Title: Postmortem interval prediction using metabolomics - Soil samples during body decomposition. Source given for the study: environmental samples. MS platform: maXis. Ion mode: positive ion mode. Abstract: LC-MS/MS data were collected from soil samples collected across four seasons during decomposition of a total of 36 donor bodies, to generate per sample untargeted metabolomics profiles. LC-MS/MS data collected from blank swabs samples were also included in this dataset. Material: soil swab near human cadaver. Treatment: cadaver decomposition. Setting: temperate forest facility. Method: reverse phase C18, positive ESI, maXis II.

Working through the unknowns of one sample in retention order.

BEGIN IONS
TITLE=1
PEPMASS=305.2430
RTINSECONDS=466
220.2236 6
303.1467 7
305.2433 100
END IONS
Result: Composition C18H34NaO2+; not identified further. This ion alone may not settle the call.

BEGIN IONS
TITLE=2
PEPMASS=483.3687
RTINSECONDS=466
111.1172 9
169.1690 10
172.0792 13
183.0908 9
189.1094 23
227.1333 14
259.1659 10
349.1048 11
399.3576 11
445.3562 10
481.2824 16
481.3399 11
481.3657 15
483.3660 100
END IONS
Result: Fragments with one fitting formula: 169.1690 C10H21N2+, 111.1172 C8H15+. No confident formula. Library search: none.

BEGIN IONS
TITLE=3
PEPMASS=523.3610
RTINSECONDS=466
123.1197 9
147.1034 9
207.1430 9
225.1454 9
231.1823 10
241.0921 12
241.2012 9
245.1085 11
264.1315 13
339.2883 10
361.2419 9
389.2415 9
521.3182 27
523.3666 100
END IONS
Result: Composition C28H52NaO7+; not identified further. This ion alone may not settle the call.

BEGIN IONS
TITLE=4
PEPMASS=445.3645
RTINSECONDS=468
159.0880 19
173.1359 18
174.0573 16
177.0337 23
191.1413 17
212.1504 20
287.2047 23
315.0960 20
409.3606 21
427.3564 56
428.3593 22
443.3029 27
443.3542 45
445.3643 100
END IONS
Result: Tentative composition C29H49O3+.

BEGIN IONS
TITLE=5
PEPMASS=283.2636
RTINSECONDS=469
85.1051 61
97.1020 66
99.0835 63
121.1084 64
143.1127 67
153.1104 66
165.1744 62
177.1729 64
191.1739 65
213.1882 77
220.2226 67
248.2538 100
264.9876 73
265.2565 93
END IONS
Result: Tentative composition C18H35O2+. This scan alone may not settle the call. Some main peaks are unassigned, so the spectrum may be mixed.

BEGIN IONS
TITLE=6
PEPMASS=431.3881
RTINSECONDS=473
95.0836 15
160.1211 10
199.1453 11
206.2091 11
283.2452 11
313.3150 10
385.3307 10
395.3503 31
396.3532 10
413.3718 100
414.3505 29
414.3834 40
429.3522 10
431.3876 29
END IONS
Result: Tentative composition C29H51O2+. This scan alone may not settle the call.

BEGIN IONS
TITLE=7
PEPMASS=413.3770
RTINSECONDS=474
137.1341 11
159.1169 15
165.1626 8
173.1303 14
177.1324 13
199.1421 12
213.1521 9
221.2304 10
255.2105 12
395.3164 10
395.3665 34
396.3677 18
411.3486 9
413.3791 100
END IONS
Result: Composition C29H49O+; not identified further.

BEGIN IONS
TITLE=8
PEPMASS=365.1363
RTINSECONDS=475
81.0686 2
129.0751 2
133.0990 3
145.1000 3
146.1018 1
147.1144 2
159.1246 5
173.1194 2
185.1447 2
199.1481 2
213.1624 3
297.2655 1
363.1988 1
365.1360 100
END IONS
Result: Tentative composition C20H22NaO5+. This ion alone may not settle the call.

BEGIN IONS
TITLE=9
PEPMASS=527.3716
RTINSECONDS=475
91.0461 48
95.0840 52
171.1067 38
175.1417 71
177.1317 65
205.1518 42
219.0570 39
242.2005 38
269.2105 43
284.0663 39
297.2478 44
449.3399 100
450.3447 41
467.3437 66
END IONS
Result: Composition C33H51O5+; not identified further. This scan alone may not settle the call. Some main peaks are unassigned, so the spectrum may be mixed.

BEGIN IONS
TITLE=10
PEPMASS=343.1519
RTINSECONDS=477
99.0142 7
105.0317 22 C7H5O+ benzoyl
113.1370 7
163.0280 6
163.0765 100 C10H11O2+ (*CC(C)OC(=O)c1ccccc1)
164.0572 5
323.3139 5
325.2752 4
325.3101 5
341.0559 13
341.2276 5
END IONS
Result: [M+H]+ of C20H22O5, probably Di(propylene glycol) dibenzoate, CC(COCC(C)OC(=O)c1ccccc1)OC(=O)c1ccccc1. (p = 0.83).
Possible structures for C20H22O5 [M+H]+ (probability): Di(propylene glycol) dibenzoate, CC(COCC(C)OC(=O)c1ccccc1)OC(=O)c1ccccc1, p=0.83; not listed, p=0.17

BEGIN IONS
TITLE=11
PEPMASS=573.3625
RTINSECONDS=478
165.0177 19 C8H5O4+
183.0179 12
183.0336 12
209.0063 12 C9H5O6+
239.0223 10
257.0320 100 C10H9O8+
258.0341 25
313.0899 31 C14H17O8+
337.0988 11
365.1096 9
369.1558 20
443.2324 12 C22H35O9+ (C8H18O lost)
499.2871 29 C26H43O9+ (C4H10O lost)
556.4595 12
END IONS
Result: Tentative composition C30H53O10+. This scan alone may not settle the call. (p = 0.72)

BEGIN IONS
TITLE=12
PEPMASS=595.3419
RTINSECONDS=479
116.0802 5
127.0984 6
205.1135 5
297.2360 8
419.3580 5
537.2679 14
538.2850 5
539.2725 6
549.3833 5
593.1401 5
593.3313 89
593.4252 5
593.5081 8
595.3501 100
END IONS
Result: Tentative composition C30H52NaO10+. This ion alone may not settle the call.

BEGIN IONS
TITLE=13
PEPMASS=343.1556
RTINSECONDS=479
105.0329 8 C7H5O+ benzoyl
111.1058 13
113.1368 10
162.9981 6
163.0748 100 C10H11O2+ (*CC(C)OC(=O)c1ccccc1)
164.0760 7
181.1633 8
235.2078 5
325.3462 4
341.1716 4
341.2663 5
END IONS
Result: [M+H]+ of C20H22O5, probably Di(propylene glycol) dibenzoate, CC(COCC(C)OC(=O)c1ccccc1)OC(=O)c1ccccc1. (p = 0.83).
Possible structures for C20H22O5 [M+H]+ (probability): Di(propylene glycol) dibenzoate, CC(COCC(C)OC(=O)c1ccccc1)OC(=O)c1ccccc1, p=0.83; not listed, p=0.17

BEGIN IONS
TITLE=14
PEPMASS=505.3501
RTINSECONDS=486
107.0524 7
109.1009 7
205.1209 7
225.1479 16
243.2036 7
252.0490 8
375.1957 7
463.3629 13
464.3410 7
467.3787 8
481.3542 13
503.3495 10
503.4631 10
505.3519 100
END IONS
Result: Tentative composition C30H49O6+.

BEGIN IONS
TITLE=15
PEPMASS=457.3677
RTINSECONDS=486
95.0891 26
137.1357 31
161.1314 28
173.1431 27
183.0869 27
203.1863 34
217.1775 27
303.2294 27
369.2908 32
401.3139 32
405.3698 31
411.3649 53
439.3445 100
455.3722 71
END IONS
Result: Tentative composition C30H49O3+. Some main peaks are unassigned, so the spectrum may be mixed.

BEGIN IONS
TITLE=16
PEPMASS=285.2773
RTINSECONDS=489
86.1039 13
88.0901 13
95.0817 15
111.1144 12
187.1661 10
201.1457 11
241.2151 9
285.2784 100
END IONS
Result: Tentative composition C18H37O2+.

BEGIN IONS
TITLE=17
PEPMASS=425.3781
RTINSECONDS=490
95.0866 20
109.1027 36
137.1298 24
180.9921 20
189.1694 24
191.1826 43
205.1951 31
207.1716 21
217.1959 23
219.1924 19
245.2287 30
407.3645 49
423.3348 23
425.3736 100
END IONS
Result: Composition C30H49O+; not identified further. Some main peaks are unassigned, so the spectrum may be mixed.

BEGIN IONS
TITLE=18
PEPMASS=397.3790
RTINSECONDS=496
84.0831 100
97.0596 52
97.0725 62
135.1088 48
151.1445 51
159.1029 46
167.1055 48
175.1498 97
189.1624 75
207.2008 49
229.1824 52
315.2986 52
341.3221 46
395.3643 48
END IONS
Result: No confident formula. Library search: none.

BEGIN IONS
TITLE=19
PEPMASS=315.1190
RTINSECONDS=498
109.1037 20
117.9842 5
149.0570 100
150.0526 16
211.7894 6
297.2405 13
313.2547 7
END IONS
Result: Tentative composition C18H19O5+. This scan alone may not settle the call. Some main peaks are unassigned, so the spectrum may be mixed.

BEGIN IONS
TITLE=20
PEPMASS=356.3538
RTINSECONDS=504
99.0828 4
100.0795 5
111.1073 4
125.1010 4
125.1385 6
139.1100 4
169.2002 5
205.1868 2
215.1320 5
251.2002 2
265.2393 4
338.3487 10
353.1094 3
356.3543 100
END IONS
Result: Tentative composition C22H46NO2+. This scan alone may not settle the call.

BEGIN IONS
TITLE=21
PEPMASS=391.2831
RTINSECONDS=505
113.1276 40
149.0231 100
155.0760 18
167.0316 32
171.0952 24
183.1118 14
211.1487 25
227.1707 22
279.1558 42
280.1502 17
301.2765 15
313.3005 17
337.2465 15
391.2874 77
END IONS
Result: Likely formula C24H38O4 ([M+H]+, ion C24H39O4+).

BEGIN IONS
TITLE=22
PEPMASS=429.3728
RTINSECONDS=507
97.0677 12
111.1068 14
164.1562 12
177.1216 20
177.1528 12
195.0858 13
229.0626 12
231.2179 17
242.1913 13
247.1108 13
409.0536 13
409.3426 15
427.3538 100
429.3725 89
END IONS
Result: Tentative composition C29H49O2+. This scan alone may not settle the call.

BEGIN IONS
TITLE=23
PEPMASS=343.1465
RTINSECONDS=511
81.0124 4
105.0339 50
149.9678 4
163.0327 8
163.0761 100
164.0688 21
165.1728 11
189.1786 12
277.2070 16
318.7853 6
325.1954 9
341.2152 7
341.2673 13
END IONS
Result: Tentative formulas, best first: C19H23N2O2S+ (52% of fragment height). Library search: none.

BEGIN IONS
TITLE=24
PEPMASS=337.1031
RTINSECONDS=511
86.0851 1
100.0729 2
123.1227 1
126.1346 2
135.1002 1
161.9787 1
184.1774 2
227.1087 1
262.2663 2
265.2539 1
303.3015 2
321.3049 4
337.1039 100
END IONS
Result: Tentative composition C18H18NaO5+. This ion alone may not settle the call.

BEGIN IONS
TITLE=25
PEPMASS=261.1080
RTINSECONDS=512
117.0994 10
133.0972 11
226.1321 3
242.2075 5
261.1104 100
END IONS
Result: Tentative composition C15H17O4+. This scan alone may not settle the call.

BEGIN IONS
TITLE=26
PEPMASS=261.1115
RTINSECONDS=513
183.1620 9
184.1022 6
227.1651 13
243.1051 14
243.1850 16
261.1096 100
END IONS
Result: Tentative composition C15H17O4+. This scan alone may not settle the call.

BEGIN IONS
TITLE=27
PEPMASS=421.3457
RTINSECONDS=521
159.1132 10
161.1375 7
163.1415 6
173.1293 6
175.1444 14
180.9906 23
199.1530 9
207.1452 8
217.1583 82 C15H21O+
218.1687 6
293.1202 8
311.1194 7
403.3347 8 C30H43+ (H2O lost)
421.3456 100 precursor
END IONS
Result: Tentative composition C30H45O+. This scan alone may not settle the call. (p = 0.78)

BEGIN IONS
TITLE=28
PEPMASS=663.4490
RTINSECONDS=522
327.0702 27
328.0663 6
383.1375 37 C22H24O4P+
384.1493 8
439.2003 36 C26H32O4P+
440.2017 9
495.2671 54 C30H40O4P+ (C12H24 lost)
496.2607 27
497.2621 7
551.3292 48 C34H48O4P+ (C8H16 lost)
552.3116 23
607.3892 26 C38H56O4P+ (C4H8 lost)
608.3826 11
663.4474 100 precursor
END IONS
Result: Likely formula C42H63O4P ([M+H]+, ion C42H64O4P+). (p = 0.80).
Possible structures for C42H63O4P [M+H]+ (probability): Tris(2,4-di-tert-butylphenyl)phosphate, CC(C)(C)c1ccc(OP(=O)(Oc2ccc(C(C)(C)C)cc2C(C)(C)C)Oc2ccc(C(C)(C)C)cc2C(C)(C)C)c(C(C)(C)C)c1, p=0.13; not listed, p=0.87

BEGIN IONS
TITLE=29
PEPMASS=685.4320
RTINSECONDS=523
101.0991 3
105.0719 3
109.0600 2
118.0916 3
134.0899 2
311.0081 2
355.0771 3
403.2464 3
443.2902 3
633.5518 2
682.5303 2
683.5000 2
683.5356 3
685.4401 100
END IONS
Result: Composition C42H63NaO4P+; not identified further. This ion alone may not settle the call.
